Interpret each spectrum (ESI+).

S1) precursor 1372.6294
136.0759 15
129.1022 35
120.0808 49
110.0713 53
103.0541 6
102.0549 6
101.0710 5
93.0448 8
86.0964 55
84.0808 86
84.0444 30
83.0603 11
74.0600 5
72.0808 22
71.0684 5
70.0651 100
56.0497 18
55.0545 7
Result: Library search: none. No confident formula. Small ions: 129.1022 C6H13N2O+, 110.0713 C5H8N3+, 86.0964 C5H12N+, 84.0808 C5H10N+, 84.0444 C4H6NO+, 72.0808 C4H10N+, 70.0651 C4H8N+, 56.0497 C3H6N+. Often a marker: 110.0713 (histidine immonium), 86.0964 (leucine or isoleucine immonium), 84.0808 (lysine or pipecolate immonium); isomers are possible. Retention time: 330 s.

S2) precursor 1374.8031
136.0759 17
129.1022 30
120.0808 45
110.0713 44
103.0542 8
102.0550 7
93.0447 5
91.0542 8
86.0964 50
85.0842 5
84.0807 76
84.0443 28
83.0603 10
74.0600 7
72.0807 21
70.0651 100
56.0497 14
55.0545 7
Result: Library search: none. No confident formula. Small ions: 136.0759 C8H10NO+, 129.1022 C6H13N2O+, 110.0713 C5H8N3+, 86.0964 C5H12N+, 84.0807 C5H10N+, 84.0443 C4H6NO+, 72.0807 C4H10N+, 70.0651 C4H8N+. Often a marker: 136.0759 (tyrosine immonium), 110.0713 (histidine immonium), 86.0964 (leucine or isoleucine immonium); isomers are possible. Retention time: 331 s.

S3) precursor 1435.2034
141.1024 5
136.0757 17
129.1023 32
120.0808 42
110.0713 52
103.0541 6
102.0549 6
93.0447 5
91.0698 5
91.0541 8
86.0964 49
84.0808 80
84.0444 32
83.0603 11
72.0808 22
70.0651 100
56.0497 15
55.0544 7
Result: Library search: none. No confident formula. Small ions: 136.0757 C8H10NO+, 129.1023 C6H13N2O+, 110.0713 C5H8N3+, 86.0964 C5H12N+, 84.0808 C5H10N+, 84.0444 C4H6NO+, 72.0808 C4H10N+, 70.0651 C4H8N+. Often a marker: 136.0757 (tyrosine immonium), 110.0713 (histidine immonium), 86.0964 (leucine or isoleucine immonium); isomers are possible. Retention time: 331 s.

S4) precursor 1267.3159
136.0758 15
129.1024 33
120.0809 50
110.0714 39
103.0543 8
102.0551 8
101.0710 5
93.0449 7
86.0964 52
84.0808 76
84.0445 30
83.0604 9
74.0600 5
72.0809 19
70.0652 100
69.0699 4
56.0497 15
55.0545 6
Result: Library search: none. No confident formula. Small ions: 129.1024 C6H13N2O+, 110.0714 C5H8N3+, 86.0964 C5H12N+, 84.0808 C5H10N+, 84.0445 C4H6NO+, 72.0809 C4H10N+, 70.0652 C4H8N+, 56.0497 C3H6N+. Often a marker: 110.0714 (histidine immonium), 86.0964 (leucine or isoleucine immonium), 84.0808 (lysine or pipecolate immonium); isomers are possible. Retention time: 331 s.

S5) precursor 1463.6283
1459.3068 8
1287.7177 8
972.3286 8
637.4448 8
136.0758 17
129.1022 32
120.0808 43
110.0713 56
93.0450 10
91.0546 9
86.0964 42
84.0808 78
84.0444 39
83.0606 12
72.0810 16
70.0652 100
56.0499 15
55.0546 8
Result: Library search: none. No confident formula. Small ions: 136.0758 C8H10NO+, 129.1022 C6H13N2O+, 110.0713 C5H8N3+, 86.0964 C5H12N+, 84.0808 C5H10N+, 84.0444 C4H6NO+, 72.0810 C4H10N+, 70.0652 C4H8N+. Often a marker: 136.0758 (tyrosine immonium), 110.0713 (histidine immonium), 86.0964 (leucine or isoleucine immonium); isomers are possible. Retention time: 332 s.

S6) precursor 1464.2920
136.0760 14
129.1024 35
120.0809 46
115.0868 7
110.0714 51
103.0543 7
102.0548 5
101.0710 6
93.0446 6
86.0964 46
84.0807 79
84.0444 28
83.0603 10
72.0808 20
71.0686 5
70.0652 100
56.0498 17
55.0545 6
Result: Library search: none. No confident formula. Small ions: 129.1024 C6H13N2O+, 110.0714 C5H8N3+, 86.0964 C5H12N+, 84.0807 C5H10N+, 84.0444 C4H6NO+, 72.0808 C4H10N+, 70.0652 C4H8N+, 56.0498 C3H6N+. Often a marker: 110.0714 (histidine immonium), 86.0964 (leucine or isoleucine immonium), 84.0807 (lysine or pipecolate immonium); isomers are possible. Retention time: 332 s.

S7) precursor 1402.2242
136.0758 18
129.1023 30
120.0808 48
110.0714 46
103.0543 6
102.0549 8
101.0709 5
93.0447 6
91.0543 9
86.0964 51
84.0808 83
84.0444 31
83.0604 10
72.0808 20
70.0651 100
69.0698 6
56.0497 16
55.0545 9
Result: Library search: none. No confident formula. Small ions: 136.0758 C8H10NO+, 129.1023 C6H13N2O+, 110.0714 C5H8N3+, 86.0964 C5H12N+, 84.0808 C5H10N+, 84.0444 C4H6NO+, 72.0808 C4H10N+, 70.0651 C4H8N+. Often a marker: 136.0758 (tyrosine immonium), 110.0714 (histidine immonium), 86.0964 (leucine or isoleucine immonium); isomers are possible. Retention time: 332 s.

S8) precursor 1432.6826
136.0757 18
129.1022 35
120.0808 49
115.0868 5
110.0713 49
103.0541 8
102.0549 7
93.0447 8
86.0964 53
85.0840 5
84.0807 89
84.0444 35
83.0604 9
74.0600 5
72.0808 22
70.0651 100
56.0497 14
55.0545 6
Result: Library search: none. No confident formula. Small ions: 136.0757 C8H10NO+, 129.1022 C6H13N2O+, 110.0713 C5H8N3+, 86.0964 C5H12N+, 84.0807 C5H10N+, 84.0444 C4H6NO+, 72.0808 C4H10N+, 70.0651 C4H8N+. Often a marker: 136.0757 (tyrosine immonium), 110.0713 (histidine immonium), 86.0964 (leucine or isoleucine immonium); isomers are possible. Retention time: 333 s.

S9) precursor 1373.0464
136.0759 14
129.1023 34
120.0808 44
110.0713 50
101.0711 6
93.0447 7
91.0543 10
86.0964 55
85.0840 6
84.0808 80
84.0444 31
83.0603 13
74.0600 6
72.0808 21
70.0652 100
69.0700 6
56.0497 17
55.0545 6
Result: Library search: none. No confident formula. Small ions: 129.1023 C6H13N2O+, 110.0713 C5H8N3+, 86.0964 C5H12N+, 84.0808 C5H10N+, 84.0444 C4H6NO+, 72.0808 C4H10N+, 70.0652 C4H8N+, 56.0497 C3H6N+. Often a marker: 110.0713 (histidine immonium), 86.0964 (leucine or isoleucine immonium), 84.0808 (lysine or pipecolate immonium); isomers are possible. Retention time: 333 s.

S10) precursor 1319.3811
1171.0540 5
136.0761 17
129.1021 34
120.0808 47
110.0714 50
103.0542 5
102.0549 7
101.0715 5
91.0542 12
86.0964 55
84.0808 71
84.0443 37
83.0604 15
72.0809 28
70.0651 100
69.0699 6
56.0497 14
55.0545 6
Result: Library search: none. No confident formula. Small ions: 136.0761 C8H10NO+, 129.1021 C6H13N2O+, 110.0714 C5H8N3+, 86.0964 C5H12N+, 84.0808 C5H10N+, 84.0443 C4H6NO+, 72.0809 C4H10N+, 70.0651 C4H8N+. Often a marker: 136.0761 (tyrosine immonium), 110.0714 (histidine immonium), 86.0964 (leucine or isoleucine immonium); isomers are possible. Retention time: 333 s.

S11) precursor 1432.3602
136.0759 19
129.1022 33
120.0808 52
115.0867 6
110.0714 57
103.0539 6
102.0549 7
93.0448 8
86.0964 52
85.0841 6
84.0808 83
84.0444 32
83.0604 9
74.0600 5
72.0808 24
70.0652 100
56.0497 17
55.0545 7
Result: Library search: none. No confident formula. Small ions: 136.0759 C8H10NO+, 129.1022 C6H13N2O+, 110.0714 C5H8N3+, 86.0964 C5H12N+, 84.0808 C5H10N+, 84.0444 C4H6NO+, 72.0808 C4H10N+, 70.0652 C4H8N+. Often a marker: 136.0759 (tyrosine immonium), 110.0714 (histidine immonium), 86.0964 (leucine or isoleucine immonium); isomers are possible. Retention time: 333 s.

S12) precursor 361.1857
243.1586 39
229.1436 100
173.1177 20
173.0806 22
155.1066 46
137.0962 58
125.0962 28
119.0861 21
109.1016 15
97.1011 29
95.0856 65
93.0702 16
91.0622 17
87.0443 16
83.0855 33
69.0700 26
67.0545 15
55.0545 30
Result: Tentative composition C17H29O8+. (p = 0.69). Retention time: 334 s.

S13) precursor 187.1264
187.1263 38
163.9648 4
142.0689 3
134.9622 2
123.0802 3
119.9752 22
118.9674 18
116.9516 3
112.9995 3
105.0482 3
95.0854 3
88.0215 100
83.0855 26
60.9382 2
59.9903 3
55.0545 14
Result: [M+H]+ of C9H18N2S, probably 3-cyclohexyl-1,1-dimethylthiourea, CN(C)C(=S)NC1CCCCC1. Likely class: Thioureas. (p = 0.74). Retention time: 334 s.
Structure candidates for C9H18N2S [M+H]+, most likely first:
  0.74 3-cyclohexyl-1,1-dimethylthiourea, CN(C)C(=S)NC1CCCCC1
  0.26 something else

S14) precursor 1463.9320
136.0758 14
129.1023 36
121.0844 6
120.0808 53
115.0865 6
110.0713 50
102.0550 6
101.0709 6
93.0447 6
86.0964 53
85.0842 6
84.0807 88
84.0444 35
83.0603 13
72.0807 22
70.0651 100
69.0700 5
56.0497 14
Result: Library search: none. No confident formula. Small ions: 136.0758 C8H10NO+, 129.1023 C6H13N2O+, 110.0713 C5H8N3+, 86.0964 C5H12N+, 84.0807 C5H10N+, 84.0444 C4H6NO+, 72.0807 C4H10N+, 70.0651 C4H8N+. Often a marker: 110.0713 (histidine immonium), 86.0964 (leucine or isoleucine immonium), 84.0807 (lysine or pipecolate immonium); isomers are possible. Retention time: 335 s.

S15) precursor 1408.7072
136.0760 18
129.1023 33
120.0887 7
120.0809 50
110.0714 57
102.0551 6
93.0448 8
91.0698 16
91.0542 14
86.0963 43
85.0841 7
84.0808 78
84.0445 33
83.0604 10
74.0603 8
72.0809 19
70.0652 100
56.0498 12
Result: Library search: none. No confident formula. Small ions: 136.0760 C8H10NO+, 129.1023 C6H13N2O+, 110.0714 C5H8N3+, 86.0963 C5H12N+, 84.0808 C5H10N+, 84.0445 C4H6NO+, 72.0809 C4H10N+, 70.0652 C4H8N+. Often a marker: 136.0760 (tyrosine immonium), 110.0714 (histidine immonium), 86.0963 (leucine or isoleucine immonium); isomers are possible. Retention time: 335 s.

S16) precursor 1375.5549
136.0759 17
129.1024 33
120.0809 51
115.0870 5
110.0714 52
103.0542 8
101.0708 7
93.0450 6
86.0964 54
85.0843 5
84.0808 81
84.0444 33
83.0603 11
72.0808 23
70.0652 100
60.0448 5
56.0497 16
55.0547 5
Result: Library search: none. No confident formula. Small ions: 136.0759 C8H10NO+, 129.1024 C6H13N2O+, 110.0714 C5H8N3+, 86.0964 C5H12N+, 84.0808 C5H10N+, 84.0444 C4H6NO+, 72.0808 C4H10N+, 70.0652 C4H8N+. Often a marker: 136.0759 (tyrosine immonium), 110.0714 (histidine immonium), 86.0964 (leucine or isoleucine immonium); isomers are possible. Retention time: 335 s.

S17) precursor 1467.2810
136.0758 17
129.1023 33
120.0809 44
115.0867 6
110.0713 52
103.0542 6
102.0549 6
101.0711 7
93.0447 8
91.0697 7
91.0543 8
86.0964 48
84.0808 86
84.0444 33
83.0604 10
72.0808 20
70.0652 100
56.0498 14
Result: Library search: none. No confident formula. Small ions: 136.0758 C8H10NO+, 129.1023 C6H13N2O+, 110.0713 C5H8N3+, 86.0964 C5H12N+, 84.0808 C5H10N+, 84.0444 C4H6NO+, 72.0808 C4H10N+, 70.0652 C4H8N+. Often a marker: 136.0758 (tyrosine immonium), 110.0713 (histidine immonium), 86.0964 (leucine or isoleucine immonium); isomers are possible. Retention time: 336 s.

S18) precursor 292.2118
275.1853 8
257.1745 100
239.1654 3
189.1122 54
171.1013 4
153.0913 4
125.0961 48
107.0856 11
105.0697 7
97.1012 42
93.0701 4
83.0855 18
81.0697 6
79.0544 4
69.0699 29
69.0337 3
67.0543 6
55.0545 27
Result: [M+NH4]+ of C14H26O5; best candidate, uncertain: neopentyl glycol azelate, CC(C)(CO)COC(=O)CCCCCCCC(=O)O. Likely class: Hydroxy acids and derivatives. (p = 0.53). Retention time: 336 s.
Structure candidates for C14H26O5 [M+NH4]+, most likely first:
  0.53 neopentyl glycol azelate, CC(C)(CO)COC(=O)CCCCCCCC(=O)O
  0.04 9-(5-hydroxypentoxy)-9-oxononanoic acid, O=C(O)CCCCCCCC(=O)OCCCCCO
  0.43 something else

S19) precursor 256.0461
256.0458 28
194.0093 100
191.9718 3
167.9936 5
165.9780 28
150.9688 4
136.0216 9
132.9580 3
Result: [M+H]+ of C11H13NO2S2, probably 2-[2-(1,3-benzothiazol-2-ylsulfanyl)ethoxy]ethanol, OCCOCCSc1nc2ccccc2s1. Likely class: Benzothiazoles. (p = 0.79). Retention time: 336 s.
Structure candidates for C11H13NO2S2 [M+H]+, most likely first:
  0.79 2-[2-(1,3-benzothiazol-2-ylsulfanyl)ethoxy]ethanol, OCCOCCSc1nc2ccccc2s1
  0.21 something else

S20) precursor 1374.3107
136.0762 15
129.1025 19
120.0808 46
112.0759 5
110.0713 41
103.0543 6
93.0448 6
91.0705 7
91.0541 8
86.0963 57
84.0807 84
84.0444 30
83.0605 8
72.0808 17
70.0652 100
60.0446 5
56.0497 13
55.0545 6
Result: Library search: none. No confident formula. Small ions: 136.0762 C8H10NO+, 129.1025 C6H13N2O+, 110.0713 C5H8N3+, 86.0963 C5H12N+, 84.0807 C5H10N+, 84.0444 C4H6NO+, 72.0808 C4H10N+, 70.0652 C4H8N+. Often a marker: 110.0713 (histidine immonium), 86.0963 (leucine or isoleucine immonium), 84.0807 (lysine or pipecolate immonium); isomers are possible. Retention time: 336 s.

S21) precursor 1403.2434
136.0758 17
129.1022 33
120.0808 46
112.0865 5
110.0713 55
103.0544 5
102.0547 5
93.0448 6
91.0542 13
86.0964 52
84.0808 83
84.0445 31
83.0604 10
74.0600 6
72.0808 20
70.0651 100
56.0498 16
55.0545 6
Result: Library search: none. No confident formula. Small ions: 136.0758 C8H10NO+, 129.1022 C6H13N2O+, 110.0713 C5H8N3+, 86.0964 C5H12N+, 84.0808 C5H10N+, 84.0445 C4H6NO+, 72.0808 C4H10N+, 70.0651 C4H8N+. Often a marker: 136.0758 (tyrosine immonium), 110.0713 (histidine immonium), 86.0964 (leucine or isoleucine immonium); isomers are possible. Retention time: 337 s.

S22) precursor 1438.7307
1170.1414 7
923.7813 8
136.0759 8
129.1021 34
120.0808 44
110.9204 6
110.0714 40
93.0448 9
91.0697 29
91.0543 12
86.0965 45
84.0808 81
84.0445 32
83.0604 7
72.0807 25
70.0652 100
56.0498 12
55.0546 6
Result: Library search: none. No confident formula. Small ions: 129.1021 C6H13N2O+, 110.0714 C5H8N3+, 86.0965 C5H12N+, 84.0808 C5H10N+, 84.0445 C4H6NO+, 72.0807 C4H10N+, 70.0652 C4H8N+, 56.0498 C3H6N+. Often a marker: 110.0714 (histidine immonium), 86.0965 (leucine or isoleucine immonium), 84.0808 (lysine or pipecolate immonium); isomers are possible. Retention time: 337 s.

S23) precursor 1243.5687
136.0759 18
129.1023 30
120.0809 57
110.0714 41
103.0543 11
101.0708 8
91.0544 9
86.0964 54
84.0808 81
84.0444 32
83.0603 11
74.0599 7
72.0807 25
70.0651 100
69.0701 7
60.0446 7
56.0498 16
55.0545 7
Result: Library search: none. No confident formula. Small ions: 136.0759 C8H10NO+, 129.1023 C6H13N2O+, 110.0714 C5H8N3+, 86.0964 C5H12N+, 84.0808 C5H10N+, 84.0444 C4H6NO+, 72.0807 C4H10N+, 70.0651 C4H8N+. Often a marker: 136.0759 (tyrosine immonium), 110.0714 (histidine immonium), 86.0964 (leucine or isoleucine immonium); isomers are possible. Retention time: 338 s.

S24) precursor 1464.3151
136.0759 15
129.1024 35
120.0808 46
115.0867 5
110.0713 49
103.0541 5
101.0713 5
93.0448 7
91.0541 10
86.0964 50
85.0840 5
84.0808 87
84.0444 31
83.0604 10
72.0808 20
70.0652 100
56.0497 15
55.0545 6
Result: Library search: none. No confident formula. Small ions: 129.1024 C6H13N2O+, 110.0713 C5H8N3+, 86.0964 C5H12N+, 84.0808 C5H10N+, 84.0444 C4H6NO+, 72.0808 C4H10N+, 70.0652 C4H8N+, 56.0497 C3H6N+. Often a marker: 110.0713 (histidine immonium), 86.0964 (leucine or isoleucine immonium), 84.0808 (lysine or pipecolate immonium); isomers are possible. Retention time: 338 s.

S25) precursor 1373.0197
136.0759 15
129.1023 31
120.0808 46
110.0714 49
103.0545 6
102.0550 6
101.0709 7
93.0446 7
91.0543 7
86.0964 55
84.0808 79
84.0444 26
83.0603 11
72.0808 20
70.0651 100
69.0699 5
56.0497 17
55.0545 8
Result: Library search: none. No confident formula. Small ions: 129.1023 C6H13N2O+, 110.0714 C5H8N3+, 86.0964 C5H12N+, 84.0808 C5H10N+, 84.0444 C4H6NO+, 72.0808 C4H10N+, 70.0651 C4H8N+, 56.0497 C3H6N+. Often a marker: 110.0714 (histidine immonium), 86.0964 (leucine or isoleucine immonium), 84.0808 (lysine or pipecolate immonium); isomers are possible. Retention time: 338 s.

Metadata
Organism or sample type: Mus musculus
Acquired on: Q Exactive
Extract: 70% methanol
Material: blood serum
Study: BAAT knockout mouse metabolome
